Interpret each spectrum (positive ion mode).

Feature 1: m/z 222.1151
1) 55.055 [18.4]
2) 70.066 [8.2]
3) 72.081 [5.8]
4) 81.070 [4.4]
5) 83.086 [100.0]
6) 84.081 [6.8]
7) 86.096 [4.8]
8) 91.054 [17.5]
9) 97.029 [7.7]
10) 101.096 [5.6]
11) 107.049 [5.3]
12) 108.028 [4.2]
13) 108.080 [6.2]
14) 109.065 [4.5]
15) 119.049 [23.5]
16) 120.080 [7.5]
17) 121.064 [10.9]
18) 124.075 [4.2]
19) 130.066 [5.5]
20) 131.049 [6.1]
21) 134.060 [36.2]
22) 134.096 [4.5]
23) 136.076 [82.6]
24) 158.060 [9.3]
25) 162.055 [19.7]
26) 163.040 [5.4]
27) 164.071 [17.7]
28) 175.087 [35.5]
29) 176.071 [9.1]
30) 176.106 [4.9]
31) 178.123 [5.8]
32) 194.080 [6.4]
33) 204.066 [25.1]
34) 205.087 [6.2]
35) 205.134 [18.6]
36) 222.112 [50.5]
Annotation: Likely formula C12H15NO3 ([M+H]+, ion C12H16NO3+). Retention 1.1 min.
Peak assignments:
  55.055 = C4H7+
  70.066 = C4H8N+
  72.081 = C4H10N+
  81.070 = C6H9+
  83.086 = C6H11+
  84.081 = C5H10N+
  86.096 = C5H12N+
  91.054 = C7H7+
  97.029 = C5H5O2+
  101.096 = C6H13O+
  107.049 = C7H7O+
  108.080 = C7H10N+
  109.065 = C7H9O+
  119.049 = C8H7O+
  120.080 = C8H10N+
  121.064 = C8H9O+
  124.075 = C7H10NO+ (loss of C5H6O2)
  130.066 = C9H8N+ (loss of C3H8O3)
  131.049 = C9H7O+ (loss of C3H9NO2)
  134.060 = C8H8NO+ (loss of C4H8O2)
  134.096 = C9H12N+ (loss of C3H4O3)
  136.076 = C8H10NO+ (loss of C4H6O2)
  158.060 = C10H8NO+ (loss of C2H8O2)
  162.055 = C9H8NO2+ (loss of C3H8O)
  164.071 = C9H10NO2+ (loss of C3H6O)
  176.071 = C10H10NO2+ (loss of C2H6O)
  178.123 = C11H16NO+ (loss of CO2)
  194.080 = C10H12NO3+ (loss of C2H4)
  222.112 = C12H16NO3+ (precursor)

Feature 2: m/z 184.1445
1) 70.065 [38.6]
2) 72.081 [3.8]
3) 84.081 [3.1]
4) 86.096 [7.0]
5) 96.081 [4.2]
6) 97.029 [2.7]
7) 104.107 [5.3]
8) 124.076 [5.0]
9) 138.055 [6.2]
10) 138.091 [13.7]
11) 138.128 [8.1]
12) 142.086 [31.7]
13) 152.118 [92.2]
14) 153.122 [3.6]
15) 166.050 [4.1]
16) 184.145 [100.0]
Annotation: Precursor loses CH4O to 152.118. By mass alone: 152.118 C8H14N3+, 138.128 C9H16N+, 138.091 C8H12NO+, 124.076 C7H10NO+, 104.107 C5H14NO+, 86.096 C5H12N+, 70.065 C4H8N+. Formula: undetermined. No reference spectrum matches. Retention 1.1 min.

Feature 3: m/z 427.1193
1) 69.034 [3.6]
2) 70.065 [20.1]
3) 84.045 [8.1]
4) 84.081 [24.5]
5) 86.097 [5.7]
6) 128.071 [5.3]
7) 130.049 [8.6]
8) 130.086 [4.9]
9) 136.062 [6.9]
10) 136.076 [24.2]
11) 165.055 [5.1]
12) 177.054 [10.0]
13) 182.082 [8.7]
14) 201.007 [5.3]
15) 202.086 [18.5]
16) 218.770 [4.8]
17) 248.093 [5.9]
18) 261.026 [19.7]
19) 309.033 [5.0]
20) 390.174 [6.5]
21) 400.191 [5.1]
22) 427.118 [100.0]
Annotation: Ranked ion formulas (unconfirmed): C14H23N2O13+ (score 0.52, explains 80%). If right, neutral C14H22N2O13, [M+H]+. If C14H23N2O13+: main product ions: 248.093 C13H14NO4+, 202.086 C12H12NO2+, 182.082 C9H12NO3+, 177.054 C10H9O3+, 165.055 C9H9O3+, 136.076 C8H10NO+, 130.086 C6H12NO2+, 130.049 C5H8NO3+, 128.071 C6H10NO2+, 86.097 C5H12N+, 84.081 C5H10N+, 84.045 C4H6NO+, 70.065 C4H8N+, 69.034 C4H5O+. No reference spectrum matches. Retention 1.1 min.

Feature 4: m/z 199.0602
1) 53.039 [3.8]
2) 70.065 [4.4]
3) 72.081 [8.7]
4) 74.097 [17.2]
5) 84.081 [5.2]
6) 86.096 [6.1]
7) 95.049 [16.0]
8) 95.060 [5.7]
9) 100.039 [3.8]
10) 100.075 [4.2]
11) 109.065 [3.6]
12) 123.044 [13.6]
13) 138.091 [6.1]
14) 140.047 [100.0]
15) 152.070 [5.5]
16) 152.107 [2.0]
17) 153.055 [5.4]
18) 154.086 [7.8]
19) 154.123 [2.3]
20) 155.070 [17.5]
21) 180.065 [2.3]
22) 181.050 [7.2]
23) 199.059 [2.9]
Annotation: Tentatively Syringic acid, COc1cc(C(=O)O)cc(OC)c1O (C9H10O5, [M+H]+). Retention 1.1 min.
Peak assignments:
  95.049 = C6H7O+
  123.044 = C7H7O2+ (loss of C2H4O3)
  140.047 = C7H8O3+•
  153.055 = C8H9O3+ (loss of CH2O2)
  155.070 = C8H11O3+ (loss of CO2)
  181.050 = C9H9O4+ (loss of H2O)
  199.059 = C9H11O5+ (precursor)
Chance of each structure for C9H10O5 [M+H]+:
  Syringic acid, COc1cc(C(=O)O)cc(OC)c1O 0.55
  3-Hydroxy-4,5-dimethoxybenzoic acid, COc1cc(C(=O)O)cc(O)c1OC 0.05
  other 0.40

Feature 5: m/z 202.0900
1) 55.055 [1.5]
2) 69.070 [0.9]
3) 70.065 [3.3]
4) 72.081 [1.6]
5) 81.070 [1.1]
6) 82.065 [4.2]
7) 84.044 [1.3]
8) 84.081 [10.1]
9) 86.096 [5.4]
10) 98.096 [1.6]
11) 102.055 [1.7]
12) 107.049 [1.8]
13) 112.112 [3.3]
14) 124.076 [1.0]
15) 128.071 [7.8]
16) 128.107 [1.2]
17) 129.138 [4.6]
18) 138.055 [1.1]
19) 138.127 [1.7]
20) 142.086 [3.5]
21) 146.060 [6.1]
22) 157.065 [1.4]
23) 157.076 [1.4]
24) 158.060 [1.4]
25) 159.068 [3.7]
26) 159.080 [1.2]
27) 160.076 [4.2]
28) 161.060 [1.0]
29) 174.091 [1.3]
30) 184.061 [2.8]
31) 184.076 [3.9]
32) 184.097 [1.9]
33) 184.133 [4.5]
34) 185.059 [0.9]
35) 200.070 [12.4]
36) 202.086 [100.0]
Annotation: By mass alone: 142.086 C7H12NO2+, 138.127 C9H16N+, 128.107 C7H14NO+, 128.071 C6H10NO2+, 124.076 C7H10NO+, 112.112 C7H14N+, 102.055 C4H8NO2+, 98.096 C6H12N+, 86.096 C5H12N+, 84.081 C5H10N+, 84.044 C4H6NO+, 82.065 C5H8N+, 81.070 C6H9+, 72.081 C4H10N+, 70.065 C4H8N+, 69.070 C5H9+, 55.055 C4H7+. Formula: undetermined. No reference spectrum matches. Retention 1.2 min.

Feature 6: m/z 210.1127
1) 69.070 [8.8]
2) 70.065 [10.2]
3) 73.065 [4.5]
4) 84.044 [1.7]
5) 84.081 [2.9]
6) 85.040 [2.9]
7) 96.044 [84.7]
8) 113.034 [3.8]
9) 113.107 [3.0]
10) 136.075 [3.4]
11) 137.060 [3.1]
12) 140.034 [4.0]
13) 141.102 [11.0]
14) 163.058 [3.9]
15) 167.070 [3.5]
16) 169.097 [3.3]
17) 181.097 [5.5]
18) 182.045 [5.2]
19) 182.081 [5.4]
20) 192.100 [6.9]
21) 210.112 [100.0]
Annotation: Likely formula C11H15NO3 ([M+H]+, ion C11H16NO3+). Retention 1.2 min.
Peak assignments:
  69.070 = C5H9+
  70.065 = C4H8N+
  73.065 = C4H9O+
  96.044 = C5H6NO+
  136.075 = C8H10NO+ (loss of C3H6O2)
  140.034 = C6H6NO3+ (loss of C5H10)
  167.070 = C9H11O3+ (loss of C2H5N)
  182.081 = C9H12NO3+ (loss of C2H4)
  210.112 = C11H16NO3+ (precursor)

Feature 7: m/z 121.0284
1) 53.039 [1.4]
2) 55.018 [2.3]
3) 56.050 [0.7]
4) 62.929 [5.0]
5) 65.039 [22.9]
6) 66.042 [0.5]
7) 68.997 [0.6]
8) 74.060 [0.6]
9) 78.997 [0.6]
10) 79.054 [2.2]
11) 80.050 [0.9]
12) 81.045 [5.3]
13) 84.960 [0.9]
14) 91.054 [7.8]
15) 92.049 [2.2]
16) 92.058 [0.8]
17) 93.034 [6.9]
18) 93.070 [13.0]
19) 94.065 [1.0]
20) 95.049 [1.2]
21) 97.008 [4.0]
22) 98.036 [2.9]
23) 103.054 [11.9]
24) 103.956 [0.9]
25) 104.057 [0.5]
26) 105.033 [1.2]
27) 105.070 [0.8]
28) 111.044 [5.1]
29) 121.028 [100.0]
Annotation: Ion formula C7H5O2+; adduct and structure open. Retention 1.2 min.

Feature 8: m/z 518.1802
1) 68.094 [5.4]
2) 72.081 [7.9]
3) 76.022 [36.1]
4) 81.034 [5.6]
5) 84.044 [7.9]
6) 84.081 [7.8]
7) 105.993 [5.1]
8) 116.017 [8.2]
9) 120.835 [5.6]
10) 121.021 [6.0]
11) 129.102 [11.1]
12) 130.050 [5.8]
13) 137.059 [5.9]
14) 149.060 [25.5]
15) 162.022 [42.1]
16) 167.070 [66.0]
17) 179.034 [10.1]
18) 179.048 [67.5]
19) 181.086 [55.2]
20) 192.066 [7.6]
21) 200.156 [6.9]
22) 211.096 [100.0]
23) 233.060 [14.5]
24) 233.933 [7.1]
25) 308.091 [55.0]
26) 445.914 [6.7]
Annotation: Likely formula C21H31N3O10S ([M+H]+, ion C21H32N3O10S+). Retention 1.2 min.
Peak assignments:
  72.081 = C4H10N+
  76.022 = C2H6NS+
  81.034 = C5H5O+
  84.044 = C4H6NO+
  84.081 = C5H10N+
  116.017 = C4H6NOS+
  129.102 = C6H13N2O+
  130.050 = C5H8NO3+
  137.059 = C8H9O2+
  149.060 = C9H9O2+
  162.022 = C5H8NO3S+
  167.070 = C9H11O3+
  179.034 = C9H7O4+
  181.086 = C10H13O3+
  192.066 = C10H10NO3+
  211.096 = C11H15O4+
Chance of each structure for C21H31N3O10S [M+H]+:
  COc1cc(C(CCO)SCC(NC(=O)CCC(N)C(=O)O)C(=O)NCC(=O)O)cc(OC)c1O (in silico) 0.22
  other 0.78

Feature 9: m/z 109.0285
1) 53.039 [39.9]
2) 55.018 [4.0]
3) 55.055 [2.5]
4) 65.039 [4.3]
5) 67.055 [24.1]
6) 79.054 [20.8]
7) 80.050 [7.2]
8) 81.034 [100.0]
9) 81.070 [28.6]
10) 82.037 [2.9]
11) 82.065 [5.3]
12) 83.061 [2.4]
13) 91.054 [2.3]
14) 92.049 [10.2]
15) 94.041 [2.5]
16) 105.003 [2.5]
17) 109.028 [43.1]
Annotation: Tentatively 5-Hydroxymethyl-2-furancarboxaldehyde, O=Cc1ccc(CO)o1 or a related isomer (C6H6O3, [M+H-H2O]+). Retention 1.2 min.
Peak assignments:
  53.039 = C4H5+ (loss of C2O2)
  65.039 = C5H5+ (loss of CO2)
  81.034 = C5H5O+ (loss of CO)
  109.028 = C6H5O2+ (precursor)
Chance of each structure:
  5-Hydroxymethyl-2-furancarboxaldehyde, O=Cc1ccc(CO)o1 as [M+H-H2O]+ 0.26
  1,4-benzoquinone, O=C1C=CC(=O)C=C1 as [M+H]+ 0.04
  other 0.70

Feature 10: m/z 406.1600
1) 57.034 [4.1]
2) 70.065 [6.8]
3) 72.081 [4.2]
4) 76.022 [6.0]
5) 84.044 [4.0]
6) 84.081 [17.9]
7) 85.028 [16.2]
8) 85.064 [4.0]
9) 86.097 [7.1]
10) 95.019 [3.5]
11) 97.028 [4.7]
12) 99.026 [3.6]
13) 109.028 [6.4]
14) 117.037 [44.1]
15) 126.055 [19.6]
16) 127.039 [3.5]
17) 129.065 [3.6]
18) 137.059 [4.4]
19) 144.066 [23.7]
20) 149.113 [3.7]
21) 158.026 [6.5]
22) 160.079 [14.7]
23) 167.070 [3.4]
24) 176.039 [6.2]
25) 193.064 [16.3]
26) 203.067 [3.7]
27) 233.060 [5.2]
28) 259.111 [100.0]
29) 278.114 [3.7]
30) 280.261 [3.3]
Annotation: By mass alone: 144.066 C6H10NO3+, 126.055 C6H8NO2+, 109.028 C6H5O2+, 86.097 C5H12N+, 85.028 C4H5O2+, 84.081 C5H10N+, 70.065 C4H8N+. Formula: undetermined. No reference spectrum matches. Retention 1.2 min.

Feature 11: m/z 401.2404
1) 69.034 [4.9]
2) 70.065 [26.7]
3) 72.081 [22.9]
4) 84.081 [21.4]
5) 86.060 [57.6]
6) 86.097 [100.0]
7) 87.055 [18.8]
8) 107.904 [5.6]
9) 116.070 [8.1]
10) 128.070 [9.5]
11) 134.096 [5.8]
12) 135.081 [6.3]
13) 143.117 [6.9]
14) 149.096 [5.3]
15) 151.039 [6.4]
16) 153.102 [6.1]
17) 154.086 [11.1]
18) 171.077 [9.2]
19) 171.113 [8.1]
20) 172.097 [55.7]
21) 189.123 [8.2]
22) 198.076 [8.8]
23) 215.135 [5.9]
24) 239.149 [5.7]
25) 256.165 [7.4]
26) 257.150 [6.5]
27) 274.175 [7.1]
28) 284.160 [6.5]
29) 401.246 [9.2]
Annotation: By mass alone: 172.097 C8H14NO3+, 153.102 C8H13N2O+, 135.081 C9H11O+, 134.096 C9H12N+, 116.070 C5H10NO2+, 87.055 C3H7N2O+, 86.097 C5H12N+, 86.060 C4H8NO+, 84.081 C5H10N+, 72.081 C4H10N+, 70.065 C4H8N+. Formula: undetermined. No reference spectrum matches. Retention 1.2 min.

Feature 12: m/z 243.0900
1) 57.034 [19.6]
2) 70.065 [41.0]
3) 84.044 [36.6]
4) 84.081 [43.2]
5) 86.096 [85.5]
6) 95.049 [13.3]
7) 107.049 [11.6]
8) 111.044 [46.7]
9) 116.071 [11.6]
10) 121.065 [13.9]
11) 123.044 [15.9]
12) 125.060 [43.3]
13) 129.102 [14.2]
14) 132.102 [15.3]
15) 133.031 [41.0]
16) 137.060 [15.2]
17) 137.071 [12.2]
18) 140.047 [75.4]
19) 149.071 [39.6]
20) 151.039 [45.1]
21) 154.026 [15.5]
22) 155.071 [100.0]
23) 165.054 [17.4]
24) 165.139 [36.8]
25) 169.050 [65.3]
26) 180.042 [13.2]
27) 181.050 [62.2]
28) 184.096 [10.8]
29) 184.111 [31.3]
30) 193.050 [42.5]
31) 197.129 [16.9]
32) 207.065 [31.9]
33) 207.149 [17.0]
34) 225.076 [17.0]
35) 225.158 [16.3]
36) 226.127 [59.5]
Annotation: By mass alone: 137.071 C7H9N2O+, 125.060 C7H9O2+, 123.044 C7H7O2+, 121.065 C8H9O+, 116.071 C5H10NO2+, 111.044 C6H7O2+, 95.049 C6H7O+, 86.096 C5H12N+, 84.081 C5H10N+, 84.044 C4H6NO+, 70.065 C4H8N+, 57.034 C3H5O+. Formula: undetermined. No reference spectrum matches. Retention 1.2 min.

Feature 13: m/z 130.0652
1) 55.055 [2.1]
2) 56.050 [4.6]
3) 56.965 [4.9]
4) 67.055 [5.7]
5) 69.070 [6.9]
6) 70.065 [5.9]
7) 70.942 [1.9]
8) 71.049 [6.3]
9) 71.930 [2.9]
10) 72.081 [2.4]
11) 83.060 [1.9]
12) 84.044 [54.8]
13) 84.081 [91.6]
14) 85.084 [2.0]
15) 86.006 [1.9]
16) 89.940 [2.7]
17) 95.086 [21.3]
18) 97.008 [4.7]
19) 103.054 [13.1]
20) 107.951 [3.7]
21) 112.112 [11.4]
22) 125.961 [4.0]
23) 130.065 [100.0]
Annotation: Tentative composition C9H8N+. The call may need more than this one scan. Much of the strong signal is not assigned to this ion. Retention 1.2 min.

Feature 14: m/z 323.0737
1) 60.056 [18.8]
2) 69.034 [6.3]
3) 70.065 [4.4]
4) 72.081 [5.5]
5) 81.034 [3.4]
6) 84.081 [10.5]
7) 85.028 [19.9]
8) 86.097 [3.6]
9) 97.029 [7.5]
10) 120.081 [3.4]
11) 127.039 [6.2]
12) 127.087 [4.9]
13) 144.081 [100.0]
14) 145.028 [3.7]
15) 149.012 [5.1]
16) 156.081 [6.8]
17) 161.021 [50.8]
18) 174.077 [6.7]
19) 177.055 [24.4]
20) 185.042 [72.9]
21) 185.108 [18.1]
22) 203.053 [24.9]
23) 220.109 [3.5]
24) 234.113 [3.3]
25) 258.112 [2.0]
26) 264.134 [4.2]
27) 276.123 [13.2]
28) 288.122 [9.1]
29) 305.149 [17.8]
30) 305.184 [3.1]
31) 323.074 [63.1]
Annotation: Precursor loses C6H10O5 to 161.021. By mass alone: 144.081 C10H10N+, 127.039 C6H7O3+, 97.029 C5H5O2+, 85.028 C4H5O2+, 84.081 C5H10N+, 72.081 C4H10N+, 69.034 C4H5O+. Formula: undetermined. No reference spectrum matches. Retention 1.2 min.

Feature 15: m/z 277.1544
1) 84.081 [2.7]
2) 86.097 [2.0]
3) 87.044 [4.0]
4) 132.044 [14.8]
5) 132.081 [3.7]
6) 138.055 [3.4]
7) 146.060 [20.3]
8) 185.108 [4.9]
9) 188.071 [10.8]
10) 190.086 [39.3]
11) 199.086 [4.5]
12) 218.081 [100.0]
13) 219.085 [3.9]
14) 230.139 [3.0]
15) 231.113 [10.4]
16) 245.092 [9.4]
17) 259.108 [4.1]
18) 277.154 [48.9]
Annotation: Tentative composition C15H21N2O3+. Retention 1.2 min.
Peak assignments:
  87.044 = C4H7O2+
  132.044 = C8H6NO+
  146.060 = C9H8NO+
  185.108 = C12H13N2+ (loss of C3H8O3)
  188.071 = C11H10NO2+ (loss of C4H11NO)
  190.086 = C11H12NO2+ (loss of C4H9NO)
  199.086 = C12H11N2O+ (loss of C3H10O2)
  218.081 = C12H12NO3+ (loss of C3H9N)
  231.113 = C13H15N2O2+ (loss of C2H6O)
  277.154 = C15H21N2O3+ (precursor)
Chance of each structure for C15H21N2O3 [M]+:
  C[N+](C)(C)CCOC(=O)CC1C(=O)Nc2ccccc21 (in silico) 0.13
  other 0.87

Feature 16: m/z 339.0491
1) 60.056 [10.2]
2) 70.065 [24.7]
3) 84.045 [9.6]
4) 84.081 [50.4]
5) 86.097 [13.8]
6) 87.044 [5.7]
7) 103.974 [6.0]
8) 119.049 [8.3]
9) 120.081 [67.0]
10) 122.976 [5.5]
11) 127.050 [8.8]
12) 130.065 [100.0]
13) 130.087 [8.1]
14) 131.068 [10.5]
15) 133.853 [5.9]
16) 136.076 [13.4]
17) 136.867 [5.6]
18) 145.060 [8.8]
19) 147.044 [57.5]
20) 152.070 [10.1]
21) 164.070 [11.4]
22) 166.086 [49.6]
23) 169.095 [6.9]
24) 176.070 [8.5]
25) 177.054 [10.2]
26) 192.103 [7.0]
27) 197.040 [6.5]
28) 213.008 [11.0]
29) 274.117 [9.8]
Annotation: By mass alone: 152.070 C8H10NO2+, 145.060 C5H9N2O3+, 136.076 C8H10NO+, 130.087 C6H12NO2+, 130.065 C9H8N+, 127.050 C5H7N2O2+, 120.081 C8H10N+, 87.044 C4H7O2+, 86.097 C5H12N+, 84.081 C5H10N+, 84.045 C4H6NO+, 70.065 C4H8N+. Formula: undetermined. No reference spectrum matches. Retention 1.2 min.

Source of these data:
Source given for the study: C57BL/6N
Acquired on: Q Exactive
Latitude and longitude as deposited: 42.06 N, 87.67 W
Extract: methanol-water (1:1)
Material: control food
Time: post stress
Method: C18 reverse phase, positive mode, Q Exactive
Title: ONR Primary - Stool
Keywords: sleep, GNPS, ONR, Stool, Metabolomics
